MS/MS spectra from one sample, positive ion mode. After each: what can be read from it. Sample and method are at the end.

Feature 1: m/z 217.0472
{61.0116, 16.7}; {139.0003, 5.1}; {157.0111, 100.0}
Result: Candidate ion formulas, none certain: C10H8F3O2+ 0.12. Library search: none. Elutes at 0.2 min.

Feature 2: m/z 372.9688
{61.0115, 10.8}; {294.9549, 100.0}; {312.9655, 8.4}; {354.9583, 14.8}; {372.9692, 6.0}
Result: Likely inorganic or metal-containing ion. Estimated probability 0.80. Elutes at 0.8 min.

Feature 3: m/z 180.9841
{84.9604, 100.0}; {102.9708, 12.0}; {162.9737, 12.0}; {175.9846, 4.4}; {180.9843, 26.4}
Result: Likely inorganic or metal-containing ion. Estimated probability 0.80. Elutes at 0.0 min.

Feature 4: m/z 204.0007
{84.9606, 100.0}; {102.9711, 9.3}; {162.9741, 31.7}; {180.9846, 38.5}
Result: Likely inorganic or metal-containing ion. Estimated probability 0.80. Elutes at 0.0 min.

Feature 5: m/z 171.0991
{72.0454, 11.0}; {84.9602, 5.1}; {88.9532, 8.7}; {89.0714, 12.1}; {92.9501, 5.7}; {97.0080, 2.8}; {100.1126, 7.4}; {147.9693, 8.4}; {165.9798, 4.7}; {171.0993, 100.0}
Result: No formula scored well. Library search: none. Elutes at 0.1 min.

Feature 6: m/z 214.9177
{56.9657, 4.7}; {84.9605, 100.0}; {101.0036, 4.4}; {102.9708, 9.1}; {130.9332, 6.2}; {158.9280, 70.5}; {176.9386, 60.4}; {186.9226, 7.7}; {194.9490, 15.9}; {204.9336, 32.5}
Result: Likely inorganic or metal-containing ion. Estimated probability 0.80. Elutes at 0.1 min.

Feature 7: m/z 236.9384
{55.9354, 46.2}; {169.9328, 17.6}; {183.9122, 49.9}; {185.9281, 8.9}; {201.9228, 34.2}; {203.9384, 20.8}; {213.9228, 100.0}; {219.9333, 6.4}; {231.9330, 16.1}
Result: Likely inorganic or metal-containing ion. Estimated probability 0.80. Elutes at 0.2 min.

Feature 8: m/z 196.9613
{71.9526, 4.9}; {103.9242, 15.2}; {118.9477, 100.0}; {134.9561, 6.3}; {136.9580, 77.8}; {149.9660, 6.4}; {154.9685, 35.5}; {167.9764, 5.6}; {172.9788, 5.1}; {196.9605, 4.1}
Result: Likely inorganic or metal-containing ion. Estimated probability 0.80. Elutes at 0.3 min.

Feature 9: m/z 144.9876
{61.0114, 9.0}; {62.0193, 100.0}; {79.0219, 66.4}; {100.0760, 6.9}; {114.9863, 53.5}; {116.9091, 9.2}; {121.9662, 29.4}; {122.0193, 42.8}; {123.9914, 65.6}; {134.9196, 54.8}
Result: Likely inorganic or metal-containing ion. Estimated probability 0.80. Elutes at 1.4 min.

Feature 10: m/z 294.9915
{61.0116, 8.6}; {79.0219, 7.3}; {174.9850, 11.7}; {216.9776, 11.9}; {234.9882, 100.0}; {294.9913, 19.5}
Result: Likely inorganic or metal-containing ion. Estimated probability 0.80. Elutes at 0.4 min.

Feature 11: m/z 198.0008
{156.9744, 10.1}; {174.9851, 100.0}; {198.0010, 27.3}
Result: Likely inorganic or metal-containing ion. Estimated probability 0.80. Elutes at 0.2 min.

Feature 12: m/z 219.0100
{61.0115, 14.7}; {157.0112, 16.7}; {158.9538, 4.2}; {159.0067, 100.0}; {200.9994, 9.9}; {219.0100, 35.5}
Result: Candidate ion formulas, none certain: C6H8ClN4OS+ 0.32. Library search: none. Elutes at 0.7 min.

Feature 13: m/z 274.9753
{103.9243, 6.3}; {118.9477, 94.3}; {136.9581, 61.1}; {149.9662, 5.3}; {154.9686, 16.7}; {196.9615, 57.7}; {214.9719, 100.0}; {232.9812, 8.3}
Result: Likely inorganic or metal-containing ion. Estimated probability 0.80. Elutes at 0.3 min.

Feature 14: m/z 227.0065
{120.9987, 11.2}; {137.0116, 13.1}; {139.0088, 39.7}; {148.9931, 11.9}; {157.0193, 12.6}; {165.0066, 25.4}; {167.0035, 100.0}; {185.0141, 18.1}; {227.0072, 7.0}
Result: Best ion formula, uncertain: C7H10KN2O2S+. The selected precursor is its M+2 isotope peak. Estimated probability 0.80. Elutes at 1.1 min.

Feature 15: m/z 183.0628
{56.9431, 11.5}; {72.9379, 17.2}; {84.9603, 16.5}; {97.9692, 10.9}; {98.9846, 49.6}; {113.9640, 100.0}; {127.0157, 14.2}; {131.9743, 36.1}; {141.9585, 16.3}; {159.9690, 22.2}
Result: Best ion formula, uncertain: C7H12NaO4+. Much of the strong signal is not assigned to this ion. Elutes at 0.2 min.

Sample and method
Sample origin: Tabernaemontana coffeoides
Acquired on: Q Exactive
Preparation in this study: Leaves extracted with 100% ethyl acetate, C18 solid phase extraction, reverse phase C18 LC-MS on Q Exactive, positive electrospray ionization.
This injection: material: leaves; method: Q Exactive, reverse phase C18, ESI positive; extract: ethyl acetate (100%)
Project: sdiv ecometabolomics toydataset
